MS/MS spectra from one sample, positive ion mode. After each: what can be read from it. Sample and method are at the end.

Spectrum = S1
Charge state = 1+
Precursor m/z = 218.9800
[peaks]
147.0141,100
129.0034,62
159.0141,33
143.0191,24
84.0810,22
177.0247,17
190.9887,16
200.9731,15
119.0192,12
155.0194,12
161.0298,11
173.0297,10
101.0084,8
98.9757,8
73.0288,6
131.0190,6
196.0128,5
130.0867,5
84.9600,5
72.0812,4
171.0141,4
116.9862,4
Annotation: Likely inorganic or metal-containing ion. This scan alone may not settle the call. Confidence 0.78. RT 0.2 min.

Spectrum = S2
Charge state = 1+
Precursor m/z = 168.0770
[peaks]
95.0605,100 <C5H7N2+ (C2H3NO2 lost)>
168.0772,54 <precursor>
124.0871,11 <C6H10N3+ (CO2 lost)>
Annotation: [M+H]+ of C7H9N3O2, probably Spinacine, O=C(O)C1Cc2[nH]cnc2CN1. Likely class: Carboxylic acids and derivatives. Confidence 0.85. RT 0.3 min.
Structure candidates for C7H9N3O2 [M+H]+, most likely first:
Spinacine, O=C(O)C1Cc2[nH]cnc2CN1, p=0.85
not listed, p=0.15

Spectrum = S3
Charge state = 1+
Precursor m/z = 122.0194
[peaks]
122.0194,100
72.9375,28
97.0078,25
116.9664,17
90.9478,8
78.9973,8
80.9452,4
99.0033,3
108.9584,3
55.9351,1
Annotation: Probably not a sample metabolite as such: magnesium adduct ion, MgC3H7O2Na+. This scan alone may not settle the call. Confidence 0.70. RT 0.2 min.

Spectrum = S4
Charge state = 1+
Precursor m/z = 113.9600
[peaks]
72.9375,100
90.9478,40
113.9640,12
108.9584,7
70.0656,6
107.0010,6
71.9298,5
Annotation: Likely inorganic or metal-containing ion. Confidence 0.80. RT 0.2 min.

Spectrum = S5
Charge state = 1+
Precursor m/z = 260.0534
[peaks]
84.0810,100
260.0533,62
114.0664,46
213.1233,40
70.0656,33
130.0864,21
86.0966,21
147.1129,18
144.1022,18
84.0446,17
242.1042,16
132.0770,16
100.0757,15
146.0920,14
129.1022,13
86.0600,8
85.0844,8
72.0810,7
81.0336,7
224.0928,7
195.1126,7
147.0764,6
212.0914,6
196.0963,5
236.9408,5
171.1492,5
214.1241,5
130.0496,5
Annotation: Low-mass fragments fit 130.0496 C5H8NO3+, 114.0664 C4H8N3O+, 100.0757 C5H10NO+, 86.0600 C4H8NO+, 84.0446 C4H6NO+, 81.0336 C5H5O+, 72.0810 C4H10N+, 70.0656 C4H8N+. Possible markers: 84.0446 (glutamate or glutamine fragment), 70.0656 (proline immonium). RT 0.3 min.

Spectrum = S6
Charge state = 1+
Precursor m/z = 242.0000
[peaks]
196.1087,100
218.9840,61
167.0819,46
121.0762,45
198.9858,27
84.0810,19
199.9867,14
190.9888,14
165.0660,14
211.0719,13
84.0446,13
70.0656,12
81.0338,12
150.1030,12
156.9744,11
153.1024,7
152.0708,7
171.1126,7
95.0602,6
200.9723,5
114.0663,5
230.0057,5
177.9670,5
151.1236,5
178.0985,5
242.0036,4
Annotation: Likely inorganic or metal-containing ion. This scan alone may not settle the call. Confidence 0.78. RT 0.3 min.

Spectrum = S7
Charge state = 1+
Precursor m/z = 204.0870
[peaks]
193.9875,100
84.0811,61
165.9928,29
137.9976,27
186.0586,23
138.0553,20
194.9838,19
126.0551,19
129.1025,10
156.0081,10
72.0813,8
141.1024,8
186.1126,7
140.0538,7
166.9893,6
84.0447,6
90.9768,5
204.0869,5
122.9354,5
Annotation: Tentative composition C8H14NO5+. Some main peaks are unassigned, so the spectrum may be mixed. RT 0.2 min.

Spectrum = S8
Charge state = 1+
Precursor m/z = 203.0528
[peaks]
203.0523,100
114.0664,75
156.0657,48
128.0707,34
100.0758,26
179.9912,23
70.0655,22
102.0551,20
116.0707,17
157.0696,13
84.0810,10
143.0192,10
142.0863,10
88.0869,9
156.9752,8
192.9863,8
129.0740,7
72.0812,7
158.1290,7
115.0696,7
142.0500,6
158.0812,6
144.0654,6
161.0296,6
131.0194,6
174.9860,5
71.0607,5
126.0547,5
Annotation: Low-mass fragments fit 71.0607 C3H7N2+. RT 0.3 min.

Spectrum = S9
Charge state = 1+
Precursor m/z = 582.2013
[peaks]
582.2001,100 <precursor>
379.1223,100 <C13H24NaO11+>
226.0686,22 <C8H13NNaO5+>
351.7876,7
267.9458,6
444.9604,6
Annotation: Ion C21H37NNaO16+, likely [M+Na]+ of C21H37NO16; structure open. Likely class: Organooxygen compounds. Confidence 0.75. RT 0.3 min.
Structure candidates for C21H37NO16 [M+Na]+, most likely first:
COC1OC(CO)C(O)C(OC2OC(CO)C(O)C(O)C2OC2OC(CO)C(O)C(O)C2NC(C)=O)C1O, p=0.24
COC1OC(COC2OC(C(O)CO)C(O)C2OC2OC(CO)C(O)C(O)C2NC(C)=O)C(O)C(O)C1O, p=0.07
COC1C(O)C(CO)OC(OCC2OC(O)C(O)C(O)C2O)C1OC1OC(CO)C(O)C(O)C1NC(C)=O, p=0.07
COC1C(COC2OC(CO)C(O)C(O)C2OC2OC(CO)C(O)C(O)C2NC(C)=O)OC(O)C(O)C1O, p=0.06
COCC1OC(OCC2OC(O)C(O)C(O)C2O)C(OC2OC(CO)C(O)C(O)C2NC(C)=O)C(O)C1O, p=0.05
not listed, p=0.51

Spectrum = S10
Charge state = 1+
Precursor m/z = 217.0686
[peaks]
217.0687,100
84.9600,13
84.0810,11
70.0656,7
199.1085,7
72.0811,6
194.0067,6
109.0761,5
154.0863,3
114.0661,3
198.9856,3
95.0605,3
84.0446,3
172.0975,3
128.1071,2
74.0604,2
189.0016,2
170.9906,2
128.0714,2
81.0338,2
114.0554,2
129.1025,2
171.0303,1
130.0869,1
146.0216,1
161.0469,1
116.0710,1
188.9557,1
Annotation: Low-mass fragments fit 114.0661 C4H8N3O+, 114.0554 C5H8NO2+, 109.0761 C6H9N2+, 95.0605 C5H7N2+, 84.0446 C4H6NO+, 81.0338 C5H5O+, 74.0604 C3H8NO+, 70.0656 C4H8N+. Possible markers: 84.0446 (glutamate or glutamine fragment), 70.0656 (proline immonium). RT 0.3 min.

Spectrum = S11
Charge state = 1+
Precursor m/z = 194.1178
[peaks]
194.1177,100 <precursor>
135.0442,58 <C8H7O2+ (C3H9N lost)>
58.0656,17 <C3H8N+ (C8H8O2 lost)>
Annotation: Tentatively (4-carboxyphenyl)methyl-trimethylazanium, C[N+](C)(C)Cc1ccc(C(=O)O)cc1 (C11H16NO2, [M]+). Confidence 0.58. RT 0.0 min.
Structure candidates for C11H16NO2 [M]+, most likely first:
(4-carboxyphenyl)methyl-trimethylazanium, C[N+](C)(C)Cc1ccc(C(=O)O)cc1, p=0.58
(3-carboxyphenyl)methyl-trimethylazanium, C[N+](C)(C)Cc1cccc(C(=O)O)c1, p=0.06
not listed, p=0.36

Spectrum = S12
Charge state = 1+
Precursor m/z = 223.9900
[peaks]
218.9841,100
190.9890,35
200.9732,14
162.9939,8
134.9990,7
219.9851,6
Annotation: Likely metal adduct ion. Confidence 0.58. RT 0.2 min.

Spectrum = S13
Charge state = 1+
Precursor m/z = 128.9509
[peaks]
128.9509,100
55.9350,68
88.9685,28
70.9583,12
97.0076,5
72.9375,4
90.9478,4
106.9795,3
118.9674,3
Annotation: Likely inorganic or metal-containing ion. Confidence 0.80. RT 0.1 min.

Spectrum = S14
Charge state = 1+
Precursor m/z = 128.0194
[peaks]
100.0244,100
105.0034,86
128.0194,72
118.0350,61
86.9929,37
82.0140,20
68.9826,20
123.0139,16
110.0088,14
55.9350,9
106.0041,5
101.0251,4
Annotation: Probably not a sample metabolite as such: magnesium adduct ion, MgC3H6NO3+. Confidence 0.73. RT 0.2 min.

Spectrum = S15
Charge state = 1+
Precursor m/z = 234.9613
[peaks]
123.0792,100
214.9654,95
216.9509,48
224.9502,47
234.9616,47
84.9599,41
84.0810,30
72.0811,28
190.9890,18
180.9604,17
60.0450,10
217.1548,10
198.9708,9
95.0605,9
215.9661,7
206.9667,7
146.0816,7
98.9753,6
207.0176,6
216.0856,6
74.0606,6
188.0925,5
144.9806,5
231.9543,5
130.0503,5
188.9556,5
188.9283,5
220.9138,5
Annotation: Likely inorganic or metal-containing ion. This scan alone may not settle the call. Confidence 0.78. RT 0.2 min.

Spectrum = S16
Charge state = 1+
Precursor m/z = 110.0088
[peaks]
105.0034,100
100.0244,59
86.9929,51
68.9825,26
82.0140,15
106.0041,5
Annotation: Probably not a sample metabolite as such: magnesium adduct ion, MgC3H4NO2+. Confidence 0.96. RT 0.2 min.

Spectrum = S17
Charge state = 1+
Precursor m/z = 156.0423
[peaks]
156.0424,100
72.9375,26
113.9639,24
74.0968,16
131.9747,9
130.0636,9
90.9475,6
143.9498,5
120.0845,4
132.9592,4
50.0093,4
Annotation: Likely inorganic or metal-containing ion. This scan alone may not settle the call. Confidence 0.78. RT 0.1 min.

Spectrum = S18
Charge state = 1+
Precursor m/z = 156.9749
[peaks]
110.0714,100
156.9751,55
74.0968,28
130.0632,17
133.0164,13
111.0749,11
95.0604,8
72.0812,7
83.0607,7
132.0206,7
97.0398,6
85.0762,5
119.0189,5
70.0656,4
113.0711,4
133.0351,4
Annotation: No confident match or formula. RT 0.2 min.

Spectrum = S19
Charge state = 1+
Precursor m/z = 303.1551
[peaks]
303.1549,100 <precursor>
213.1237,61 <C10H17N2O3+ (C3H6O3 lost)>
123.0918,11 <C7H11N2+ (C6H12O6 lost)>
84.0810,8 <C5H10N+>
114.0664,5
70.0655,4 <C4H8N+>
285.1442,3 <C13H21N2O5+ (H2O lost)>
200.9830,3
130.0864,3 <C6H12NO2+ (C7H11NO4 lost)>
Annotation: Tentative composition C13H23N2O6+. This scan alone may not settle the call. Confidence 0.72. RT 0.3 min.
Structure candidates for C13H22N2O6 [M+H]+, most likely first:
Palythinol, COC1=C(NC(C)CO)CC(O)(CO)CC1=NCC(=O)O, p=0.10
COC1=C(NCCO)CC(O)(CO)CC1=[N+](C)CC(=O)[O-], p=0.04
not listed, p=0.86

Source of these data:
Source: Mus musculus
Mass spectrometer: Q Exactive
Preparation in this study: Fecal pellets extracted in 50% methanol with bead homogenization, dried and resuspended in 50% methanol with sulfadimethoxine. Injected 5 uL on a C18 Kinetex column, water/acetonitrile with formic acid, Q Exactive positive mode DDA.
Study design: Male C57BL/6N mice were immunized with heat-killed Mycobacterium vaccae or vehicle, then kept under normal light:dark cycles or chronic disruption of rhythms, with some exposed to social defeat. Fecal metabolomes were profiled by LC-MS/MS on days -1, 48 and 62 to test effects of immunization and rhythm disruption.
Run details: method: C18 reverse phase, positive mode, Q Exactive; latitude and longitude as deposited: 40.10 N, 107.25 W; treatment: heat-killed Mycobacterium vaccae immunization (vs vehicle); material: feces; time: day 62; social defeat: SHC; strain: C57BL/6N; setting: normal light:dark cycle
Project: ONR Primary - Stool
MassIVE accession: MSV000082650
